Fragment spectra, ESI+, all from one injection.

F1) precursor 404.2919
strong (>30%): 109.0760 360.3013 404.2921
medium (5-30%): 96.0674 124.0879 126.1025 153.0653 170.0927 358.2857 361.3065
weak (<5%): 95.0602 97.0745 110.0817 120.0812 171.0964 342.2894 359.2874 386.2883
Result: Best ion formula, uncertain: C23H38N3O3+. Estimated probability 0.68. Eluted at 364 s.
Assigned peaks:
95.0602: C5H7N2+
109.0760: C6H9N2+
120.0812: C8H10N+
126.1025: C6H12N3+
153.0653: C7H9N2O2+
170.0927: C7H12N3O2+
342.2894: C22H36N3+
358.2857: C22H36N3O+
360.3013: C22H38N3O+
404.2921: precursor

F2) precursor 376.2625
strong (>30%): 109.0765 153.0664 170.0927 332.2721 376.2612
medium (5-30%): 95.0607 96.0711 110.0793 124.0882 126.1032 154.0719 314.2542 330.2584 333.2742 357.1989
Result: Mass differences fit CO2 to 332.2721. By mass alone: 109.0765 C6H9N2+, 95.0607 C5H7N2+. Ranked ion formulas (unconfirmed): C18H38N3O3S+ (score 0.09, explains 71%). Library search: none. Eluted at 333 s.

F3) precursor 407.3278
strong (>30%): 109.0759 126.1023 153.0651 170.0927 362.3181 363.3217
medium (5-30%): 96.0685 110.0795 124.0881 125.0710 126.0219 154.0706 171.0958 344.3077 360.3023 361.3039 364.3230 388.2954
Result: Composition C24H43N2O3+; not identified further. A better scan would help confirm this. Estimated probability 0.91. Eluted at 381 s.
Assigned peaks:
109.0759: C6H9N2+
125.0710: C6H9N2O+
153.0651: C7H9N2O2+

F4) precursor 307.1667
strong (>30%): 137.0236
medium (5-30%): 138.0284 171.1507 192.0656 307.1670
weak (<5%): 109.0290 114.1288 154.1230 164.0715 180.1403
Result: Ranked ion formulas (unconfirmed): C16H23N2O4+ (score 0.12, explains 60%). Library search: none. Eluted at 346 s.

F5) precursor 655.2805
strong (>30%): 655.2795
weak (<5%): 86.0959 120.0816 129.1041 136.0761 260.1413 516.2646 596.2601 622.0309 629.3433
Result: By mass alone: 136.0761 C8H10NO+, 86.0959 C5H12N+. Often a marker: 136.0761 (tyrosine immonium), 86.0959 (leucine or isoleucine immonium); isomers are possible. No confident formula. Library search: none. Eluted at 338 s.

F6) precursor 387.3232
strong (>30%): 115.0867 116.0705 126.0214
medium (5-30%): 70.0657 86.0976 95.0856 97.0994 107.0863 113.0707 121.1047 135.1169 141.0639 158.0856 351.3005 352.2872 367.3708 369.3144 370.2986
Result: C21H43N2O4+; most likely C21H42N2O4 as [M+H]+. No structure assigned. Estimated probability 0.80. Eluted at 373 s.
Assigned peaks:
70.0657: C4H8N+
95.0856: C7H11+
107.0863: C8H11+
113.0707: C5H9N2O+
115.0867: C5H11N2O+
116.0705: C5H10NO2+
135.1169: C10H15+
351.3005: C21H39N2O2+

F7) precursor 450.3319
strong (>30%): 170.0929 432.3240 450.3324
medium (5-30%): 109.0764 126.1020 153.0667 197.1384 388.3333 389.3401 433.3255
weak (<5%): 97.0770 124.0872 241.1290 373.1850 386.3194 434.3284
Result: Ranked ion formulas (unconfirmed): C25H44N3O4+ (score 0.89, explains 70%). The first would be C25H43N3O4 as [M+H]+. Assuming C25H44N3O4+: main product ions: 432.3240 C25H42N3O3+, 388.3333 C24H42N3O+, 170.0929 C7H12N3O2+, 153.0667 C7H9N2O2+, 126.1020 C6H12N3+, 124.0872 C6H10N3+, 109.0764 C6H9N2+. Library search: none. Eluted at 345 s.

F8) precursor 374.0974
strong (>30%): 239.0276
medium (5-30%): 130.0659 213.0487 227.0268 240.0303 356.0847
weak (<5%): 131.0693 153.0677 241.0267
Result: Best ion formula, uncertain: C21H16N3O2S+. Estimated probability 0.66. Eluted at 341 s.
Assigned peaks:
130.0659: C9H8N+
213.0487: C12H9N2S+
227.0268: C12H7N2OS+
239.0276: C13H7N2OS+
356.0847: C21H14N3OS+

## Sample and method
Source given for the study: food metagenome
Acquired on: maXis
Preparation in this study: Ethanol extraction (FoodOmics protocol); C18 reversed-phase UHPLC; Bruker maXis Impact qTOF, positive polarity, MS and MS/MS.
Study design: Food and beverage samples (tea, coffee, tomato, meat, milk and yogurt) were profiled by untargeted LC-MS/MS as part of a FoodOmics class project. The design is mainly a survey of food types, with some time-course tomato samples.
Extract: ethanol
Material: turkey
Method: C18 reversed-phase UHPLC, maXis Impact, positive mode
Dataset: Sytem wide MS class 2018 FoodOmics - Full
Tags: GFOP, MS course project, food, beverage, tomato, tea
